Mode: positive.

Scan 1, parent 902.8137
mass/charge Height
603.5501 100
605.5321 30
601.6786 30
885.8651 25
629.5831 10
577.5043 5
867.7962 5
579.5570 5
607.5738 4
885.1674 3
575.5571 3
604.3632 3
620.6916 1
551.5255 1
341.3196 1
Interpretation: Ion formula C57H108NO6+; adduct and structure open. A better scan would help confirm this. Retention 28.2 min.

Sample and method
Sample origin: Homo sapiens
Preparation in this study: Modified Folch chloroform/methanol extraction of 25 µL plasma; reversed-phase CSH C18 LC with positive ESI on an LTQ Orbitrap Velos; Agilent 6560 IM-QTOF also used.
Material: plasma
Extract: modified Folch chloroform/methanol
Method: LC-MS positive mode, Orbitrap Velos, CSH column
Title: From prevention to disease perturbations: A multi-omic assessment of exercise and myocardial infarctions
